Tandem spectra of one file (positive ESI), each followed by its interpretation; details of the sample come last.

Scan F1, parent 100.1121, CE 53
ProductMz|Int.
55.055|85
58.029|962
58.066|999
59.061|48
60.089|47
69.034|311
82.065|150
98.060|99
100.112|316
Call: Tentative composition C6H14N+. The call may need more than this one scan. The spectrum may be mixed. RT = 5.7 min

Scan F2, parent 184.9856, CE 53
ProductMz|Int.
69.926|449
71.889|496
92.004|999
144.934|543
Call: Reads as inorganic or metal-containing ion. Estimated probability 0.65. The spectrum may be mixed. RT = 5.9 min

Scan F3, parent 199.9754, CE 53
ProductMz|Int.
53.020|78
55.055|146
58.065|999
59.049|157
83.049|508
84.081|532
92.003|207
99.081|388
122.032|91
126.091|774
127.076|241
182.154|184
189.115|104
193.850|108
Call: Formula: undetermined. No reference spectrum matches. The spectrum may be mixed. RT = 5.9 min

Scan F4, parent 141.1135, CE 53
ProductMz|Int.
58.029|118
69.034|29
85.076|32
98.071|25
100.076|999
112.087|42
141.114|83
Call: Ion formula C6H13N4+; adduct and structure open. RT = 6.0 min

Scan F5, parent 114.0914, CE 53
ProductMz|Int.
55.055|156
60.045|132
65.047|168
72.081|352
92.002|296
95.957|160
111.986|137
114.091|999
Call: Ion formula C6H12NO+; adduct and structure open. A better scan would help confirm this. RT = 6.0 min

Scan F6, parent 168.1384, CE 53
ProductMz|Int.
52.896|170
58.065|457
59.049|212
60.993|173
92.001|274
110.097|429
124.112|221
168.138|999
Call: Tentative composition C10H18NO+. Estimated probability 0.65. RT = 6.0 min.
Assigned peaks: 58.065 C3H8N+ loss of C7H10O; 59.049 C3H7O+ loss of C7H11N; 110.097 C7H12N+ loss of C3H6O; 124.112 C8H14N+ loss of C2H4O; 168.138 precursor
Ranked candidates: 10% 9,9-dimethyl-9-azoniabicyclo[3.3.1]nonan-3-one, C[N+]1(C)C2CCCC1CC(=O)C2 as [M]+; 6% 4-ethynyl-1,3,5-trimethylpiperidin-4-ol, C#CC1(O)C(C)CN(C)CC1C as [M+H]+; 4% 8-methyl-3-methylidene-1-oxa-8-azaspiro[4.5]decane, C=C1COC2(CCN(C)CC2)C1 as [M+H]+; 80% something else

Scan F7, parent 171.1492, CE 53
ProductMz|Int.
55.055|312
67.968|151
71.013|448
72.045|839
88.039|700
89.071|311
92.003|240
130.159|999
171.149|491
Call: Ion formula C9H19N2O+; adduct and structure open. A better scan would help confirm this. Much of the strong signal is not assigned to this ion. RT = 6.1 min

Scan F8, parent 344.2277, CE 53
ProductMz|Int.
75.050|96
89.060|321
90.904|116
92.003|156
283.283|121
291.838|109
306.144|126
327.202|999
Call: [M+NH4]+ of C14H30O8, probably heptaethylene glycol, OCCOCCOCCOCCOCCOCCOCCO. A better scan would help confirm this. Estimated probability 0.88. RT = 6.2 min.
Assigned peaks: 89.060 C4H9O2+; 327.202 C14H31O8+ loss of NH3
Ranked candidates for C14H30O8 [M+NH4]+: 88% heptaethylene glycol, OCCOCCOCCOCCOCCOCCOCCO; 12% something else

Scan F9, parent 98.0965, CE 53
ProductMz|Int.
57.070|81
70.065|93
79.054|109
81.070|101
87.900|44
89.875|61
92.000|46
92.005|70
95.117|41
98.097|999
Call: Tentative composition C6H12N+. The spectrum may be mixed. RT = 6.2 min

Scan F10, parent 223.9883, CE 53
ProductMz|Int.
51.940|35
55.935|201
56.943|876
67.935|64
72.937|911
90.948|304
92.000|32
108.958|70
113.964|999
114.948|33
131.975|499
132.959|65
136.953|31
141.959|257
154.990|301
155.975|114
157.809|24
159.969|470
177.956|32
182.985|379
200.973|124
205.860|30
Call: Reads as inorganic or metal-containing ion. Estimated probability 0.80. The spectrum may be mixed. RT = 6.4 min

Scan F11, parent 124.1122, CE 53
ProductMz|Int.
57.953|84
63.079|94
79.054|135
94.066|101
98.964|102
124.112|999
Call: Tentative composition C8H14N+. The spectrum may be mixed. RT = 6.5 min

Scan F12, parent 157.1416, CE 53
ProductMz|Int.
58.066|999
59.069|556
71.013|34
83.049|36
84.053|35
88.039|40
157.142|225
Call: [M+H]+ of C9H17NO, probably Triacetonamine, CC1(C)CC(=O)CC(C)(C)N1. The selected precursor is its M+1 isotope peak. Estimated probability 0.80. RT = 6.6 min

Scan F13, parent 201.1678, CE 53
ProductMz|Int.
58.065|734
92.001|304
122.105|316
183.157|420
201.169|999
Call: Tentative composition C11H22NO2+. The selected precursor is its M+1 isotope peak. RT = 6.7 min

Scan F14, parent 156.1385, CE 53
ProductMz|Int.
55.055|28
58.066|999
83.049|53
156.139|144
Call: [M+H]+ of C9H17NO, probably Triacetonamine, CC1(C)CC(=O)CC(C)(C)N1. Class: Piperidines. Estimated probability 0.86. RT = 6.8 min.
Assigned peaks: 58.066 C3H8N+ loss of C6H10O; 83.049 C5H7O+ loss of C4H11N; 156.139 precursor
Ranked candidates for C9H17NO [M+H]+: 86% Triacetonamine, CC1(C)CC(=O)CC(C)(C)N1; 14% something else

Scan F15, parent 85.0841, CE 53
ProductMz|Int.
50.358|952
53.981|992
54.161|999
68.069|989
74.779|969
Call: Tentative composition C5H10N+. The selected precursor is its M+1 isotope peak. The spectrum may be mixed. RT = 6.9 min

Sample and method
Mass spectrometer: Thermo Q Exactive Orbitrap
Run type: blank
Data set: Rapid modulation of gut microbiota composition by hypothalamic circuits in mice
